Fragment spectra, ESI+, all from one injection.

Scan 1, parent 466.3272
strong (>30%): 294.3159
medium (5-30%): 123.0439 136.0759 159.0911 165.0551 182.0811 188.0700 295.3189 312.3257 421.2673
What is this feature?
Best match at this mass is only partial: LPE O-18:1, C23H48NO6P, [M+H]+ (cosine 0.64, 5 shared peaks). Ranked ion formulas (unconfirmed): C25H44N3O5+ 0.19. By mass alone: 136.0759 C8H10NO+, 123.0439 C7H7O2+. tR 436 s.

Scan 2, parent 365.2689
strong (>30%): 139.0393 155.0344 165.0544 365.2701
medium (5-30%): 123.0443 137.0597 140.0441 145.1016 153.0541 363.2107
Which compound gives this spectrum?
[M+H]+ of C22H36O4; a weak lead is 1-(2,4,6-trihydroxyphenyl)hexadecan-1-one, CCCCCCCCCCCCCCCC(=O)c1c(O)cc(O)cc1O or something close to it. tR 444 s.
Peak assignments: 123.0443 C7H7O2+; 137.0597 C8H9O2+; 139.0393 C7H7O3+; 145.1016 C11H13+; 153.0541 C8H9O3+; 155.0344 C7H7O4+; 165.0544 C9H9O3+; 365.2701 C22H37O4+ precursor
Candidates for C22H36O4 [M+H]+, with the chance of each: 1-(2,4,6-trihydroxyphenyl)hexadecan-1-one, CCCCCCCCCCCCCCCC(=O)c1c(O)cc(O)cc1O, p=41%; 1-(2,3,4-trihydroxyphenyl)hexadecan-1-one, CCCCCCCCCCCCCCCC(=O)c1ccc(O)c(O)c1O, p=19%; none of these, p=40%

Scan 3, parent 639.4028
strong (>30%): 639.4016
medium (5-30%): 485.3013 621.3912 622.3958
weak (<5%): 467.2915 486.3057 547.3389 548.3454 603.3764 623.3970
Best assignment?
Likely formula C40H56O5 ([M+Na]+, ion C40H56NaO5+). tR 447 s.

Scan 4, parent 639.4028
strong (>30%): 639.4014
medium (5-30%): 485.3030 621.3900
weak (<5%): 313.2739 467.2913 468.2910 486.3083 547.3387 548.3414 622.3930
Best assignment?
Likely formula C40H56O5 ([M+Na]+, ion C40H56NaO5+). tR 447 s.

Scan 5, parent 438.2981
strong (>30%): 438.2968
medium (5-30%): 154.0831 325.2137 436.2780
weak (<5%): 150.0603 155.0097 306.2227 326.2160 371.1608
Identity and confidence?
Ion formula probably C21H45NO6P+. A better scan would help confirm this. tR 465 s.

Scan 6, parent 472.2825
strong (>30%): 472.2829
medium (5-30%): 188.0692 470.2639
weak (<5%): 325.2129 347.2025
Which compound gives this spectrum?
A weak lead: FA 20:5 amide of phenylalanine, C29H39NO3, [M+Na]+. Another ion of the same compound would help confirm this. tR 466 s.
Peak assignments: 188.0692 C9H11NNaO2+; 347.2025 C24H27O2+; 472.2829 C29H39NNaO3+ precursor

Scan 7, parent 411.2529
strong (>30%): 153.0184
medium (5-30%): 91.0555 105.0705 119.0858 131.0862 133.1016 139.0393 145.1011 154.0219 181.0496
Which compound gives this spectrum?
[M+H]+ of C26H34O4; a weak lead is CCC=CCC=CCC=CCC=CCC=CCCCC(=O)c1c(O)cc(O)cc1O or something close to it. tR 478 s.
Peak assignments: 105.0705 C8H9+; 119.0858 C9H11+; 131.0862 C10H11+; 133.1016 C10H13+; 139.0393 C7H7O3+; 145.1011 C11H13+; 153.0184 C7H5O4+; 181.0496 C9H9O4+
Candidates, with the chance of each: CCC=CCC=CCC=CCC=CCC=CCCCC(=O)c1c(O)cc(O)cc1O as [M+H]+, p=31%; CCCC(O)CC=CCC=CCC=CCC=CCCCC(=O)c1c(O)cc(O)cc1O as [M+H-H2O]+, p=3%; none of these, p=66%

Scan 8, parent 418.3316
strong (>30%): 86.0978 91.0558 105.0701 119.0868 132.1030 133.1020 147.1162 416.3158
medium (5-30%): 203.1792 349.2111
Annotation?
Probably FA 20:4 amide of leucine, C26H43NO3, as [M+H]+. tR 486 s.
Peak assignments: 105.0701 C8H9+; 132.1030 C6H14NO2+; 133.1020 C10H13+; 147.1162 C11H15+; 203.1792 C15H23+

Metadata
Source: Kyphosus hawaiiensis
Mass spectrometer: maXis
Study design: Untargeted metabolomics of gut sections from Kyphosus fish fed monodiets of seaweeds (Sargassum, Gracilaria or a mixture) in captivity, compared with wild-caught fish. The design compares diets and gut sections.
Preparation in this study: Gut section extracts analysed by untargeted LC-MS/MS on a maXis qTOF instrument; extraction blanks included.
Sample: material: gut (foregut or midgut); treatment: wild diet; setting: wild-caught
Study: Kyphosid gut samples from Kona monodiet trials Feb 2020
